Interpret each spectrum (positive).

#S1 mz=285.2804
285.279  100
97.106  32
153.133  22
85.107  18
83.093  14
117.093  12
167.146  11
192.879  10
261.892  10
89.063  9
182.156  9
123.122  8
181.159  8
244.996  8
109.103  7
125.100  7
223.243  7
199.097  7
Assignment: Ion formula probably C18H37O2+. A better scan would help confirm this. Some main peaks are unassigned, so the spectrum may be mixed. tR 481 s.

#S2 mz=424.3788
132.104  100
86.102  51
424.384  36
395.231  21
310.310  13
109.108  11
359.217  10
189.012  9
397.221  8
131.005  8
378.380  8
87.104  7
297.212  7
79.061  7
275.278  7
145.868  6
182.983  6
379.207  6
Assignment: The ion is C26H50NO3+. A better scan would help confirm this. Some main peaks are unassigned, so the spectrum may be mixed. tR 482 s.

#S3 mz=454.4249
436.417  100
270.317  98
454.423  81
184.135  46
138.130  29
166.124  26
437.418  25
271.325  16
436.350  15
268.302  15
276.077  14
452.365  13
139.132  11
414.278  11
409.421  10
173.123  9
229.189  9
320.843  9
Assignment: Fragment formulas: 436.417 C28H54NO2+, 270.317 C18H40N+, 268.302 C18H38N+, 166.124 C10H16NO+. Ion formula probably C28H56NO3+. Confidence 0.80. tR 494 s.
Possible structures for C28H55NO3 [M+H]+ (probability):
10-(octadecylamino)-10-oxodecanoic acid, CCCCCCCCCCCCCCCCCCNC(=O)CCCCCCCCC(=O)O, p=0.07
something else, p=0.93

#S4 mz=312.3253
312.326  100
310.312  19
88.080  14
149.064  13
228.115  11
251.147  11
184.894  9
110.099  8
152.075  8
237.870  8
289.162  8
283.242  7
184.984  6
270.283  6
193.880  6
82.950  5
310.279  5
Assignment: Ion formula probably C20H42NO+. A better scan would help confirm this. tR 477 s.

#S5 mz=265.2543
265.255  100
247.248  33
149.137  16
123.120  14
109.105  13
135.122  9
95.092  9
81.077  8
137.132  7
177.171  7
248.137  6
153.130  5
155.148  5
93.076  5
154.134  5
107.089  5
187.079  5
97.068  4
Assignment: Ion formula probably C18H33O+. tR 454 s.

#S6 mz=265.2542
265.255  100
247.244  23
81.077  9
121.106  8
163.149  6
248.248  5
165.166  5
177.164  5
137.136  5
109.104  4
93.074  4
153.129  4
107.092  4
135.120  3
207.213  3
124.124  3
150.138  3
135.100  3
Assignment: Ion formula probably C18H33O+. tR 459 s.

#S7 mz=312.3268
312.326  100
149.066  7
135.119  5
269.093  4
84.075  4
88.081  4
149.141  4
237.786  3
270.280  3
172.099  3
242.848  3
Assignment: Ion formula probably C20H42NO+. A better scan would help confirm this. tR 475 s.

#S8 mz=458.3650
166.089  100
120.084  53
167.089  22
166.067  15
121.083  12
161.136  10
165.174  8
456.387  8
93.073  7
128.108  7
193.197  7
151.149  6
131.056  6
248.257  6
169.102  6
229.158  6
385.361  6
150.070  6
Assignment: Ion formula probably C29H48NO3+. Some main peaks are unassigned, so the spectrum may be mixed. tR 480 s.

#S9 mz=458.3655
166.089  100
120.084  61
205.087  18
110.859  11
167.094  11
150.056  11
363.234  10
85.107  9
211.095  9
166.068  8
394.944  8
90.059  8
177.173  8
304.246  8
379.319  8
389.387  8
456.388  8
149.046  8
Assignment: Ion formula probably C29H48NO3+. Some main peaks are unassigned, so the spectrum may be mixed. tR 481 s.

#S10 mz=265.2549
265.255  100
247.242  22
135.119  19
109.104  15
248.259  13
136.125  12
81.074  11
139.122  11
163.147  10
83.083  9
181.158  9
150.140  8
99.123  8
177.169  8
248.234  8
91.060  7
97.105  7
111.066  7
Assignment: Ion formula probably C18H33O+. tR 457 s.

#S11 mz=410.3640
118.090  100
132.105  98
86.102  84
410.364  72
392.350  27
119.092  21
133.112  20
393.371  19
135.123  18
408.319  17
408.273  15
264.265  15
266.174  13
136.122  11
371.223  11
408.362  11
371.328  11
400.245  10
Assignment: Ion formula probably C25H48NO3+. A better scan would help confirm this. Some main peaks are unassigned, so the spectrum may be mixed. tR 472 s.

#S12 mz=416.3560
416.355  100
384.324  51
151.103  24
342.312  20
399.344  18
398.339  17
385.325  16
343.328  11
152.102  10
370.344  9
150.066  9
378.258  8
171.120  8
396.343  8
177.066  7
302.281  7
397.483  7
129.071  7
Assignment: Ion formula probably C27H46NO2+. A better scan would help confirm this. tR 478 s.

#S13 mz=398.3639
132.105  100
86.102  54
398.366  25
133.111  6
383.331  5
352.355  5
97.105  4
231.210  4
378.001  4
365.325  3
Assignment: The ion is C24H48NO3+. A better scan would help confirm this. Some main peaks are unassigned, so the spectrum may be mixed. tR 478 s.

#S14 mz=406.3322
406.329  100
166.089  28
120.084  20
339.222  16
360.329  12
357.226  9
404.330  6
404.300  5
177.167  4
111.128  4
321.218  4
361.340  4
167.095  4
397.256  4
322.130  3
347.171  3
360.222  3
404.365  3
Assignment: Ion formula probably C25H44NO3+. tR 456 s.

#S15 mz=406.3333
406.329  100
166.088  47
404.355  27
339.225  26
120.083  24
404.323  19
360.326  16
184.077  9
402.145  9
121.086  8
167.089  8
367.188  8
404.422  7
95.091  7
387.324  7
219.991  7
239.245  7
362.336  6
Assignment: Ion formula probably C25H44NO3+. tR 457 s.

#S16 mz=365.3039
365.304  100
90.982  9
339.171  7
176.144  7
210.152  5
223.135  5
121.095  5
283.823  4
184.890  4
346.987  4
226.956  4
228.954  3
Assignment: The ion is C21H42NaO3+. This ion alone may not settle the call. tR 479 s.

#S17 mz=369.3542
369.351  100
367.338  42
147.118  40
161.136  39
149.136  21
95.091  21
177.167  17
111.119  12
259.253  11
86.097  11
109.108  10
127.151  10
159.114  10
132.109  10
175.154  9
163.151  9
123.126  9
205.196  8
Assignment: Fragments with one fitting formula: 86.097 C5H12N+. tR 469 s.

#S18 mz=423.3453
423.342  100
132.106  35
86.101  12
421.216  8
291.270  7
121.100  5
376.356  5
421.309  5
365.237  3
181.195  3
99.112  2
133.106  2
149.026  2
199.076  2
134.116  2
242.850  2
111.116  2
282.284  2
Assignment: Ion formula probably C24H48NaO4+. This ion alone may not settle the call. tR 462 s.

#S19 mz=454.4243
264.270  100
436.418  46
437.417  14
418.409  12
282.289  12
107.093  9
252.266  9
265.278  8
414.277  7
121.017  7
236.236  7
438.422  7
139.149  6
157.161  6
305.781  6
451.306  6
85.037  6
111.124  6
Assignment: Probably Cer 28:1;O2, C28H55NO3, as [M+H]+. Confidence 0.74. tR 491 s.

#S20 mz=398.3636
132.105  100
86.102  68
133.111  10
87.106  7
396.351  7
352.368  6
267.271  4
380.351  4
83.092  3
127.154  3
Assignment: The ion is C24H48NO3+. Some main peaks are unassigned, so the spectrum may be mixed. tR 476 s.

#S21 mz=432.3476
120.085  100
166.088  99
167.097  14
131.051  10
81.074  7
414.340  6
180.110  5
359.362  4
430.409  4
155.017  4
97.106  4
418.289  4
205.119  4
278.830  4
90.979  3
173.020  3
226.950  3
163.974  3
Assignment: The ion is C27H46NO3+. A better scan would help confirm this. Some main peaks are unassigned, so the spectrum may be mixed. tR 477 s.

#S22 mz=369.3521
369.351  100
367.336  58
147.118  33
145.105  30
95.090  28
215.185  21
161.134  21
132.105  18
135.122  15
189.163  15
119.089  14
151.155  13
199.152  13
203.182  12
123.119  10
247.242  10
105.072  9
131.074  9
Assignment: The ion is C27H45+. tR 468 s.

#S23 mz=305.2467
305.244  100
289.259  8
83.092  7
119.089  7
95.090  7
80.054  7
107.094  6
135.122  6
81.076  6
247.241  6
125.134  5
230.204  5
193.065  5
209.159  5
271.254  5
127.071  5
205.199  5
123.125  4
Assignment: The ion is C18H34NaO2+. This ion alone may not settle the call. tR 454 s.

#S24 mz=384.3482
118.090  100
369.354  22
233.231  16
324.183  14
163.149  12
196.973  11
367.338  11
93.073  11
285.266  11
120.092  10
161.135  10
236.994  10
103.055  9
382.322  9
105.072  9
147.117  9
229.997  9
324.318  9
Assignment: The ion is C23H46NO3+. A better scan would help confirm this. Some main peaks are unassigned, so the spectrum may be mixed. tR 469 s.

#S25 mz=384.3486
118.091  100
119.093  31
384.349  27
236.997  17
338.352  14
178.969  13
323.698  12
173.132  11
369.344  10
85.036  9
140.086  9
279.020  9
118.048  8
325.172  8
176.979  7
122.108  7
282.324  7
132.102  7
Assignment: Fragment formulas: 173.132 C13H17+, 132.102 C6H14NO2+. Ion formula probably C23H46NO3+. Some main peaks are unassigned, so the spectrum may be mixed. tR 468 s.

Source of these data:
Sample origin: Homo sapiens
Acquired on: impact
This injection: clinical group: healthy; extract: ethanol-water (9:1); method: C18 reverse phase, ESI positive, Maxis Impact HD; material: feces; time: day 18
Title: Malawi Legume Study
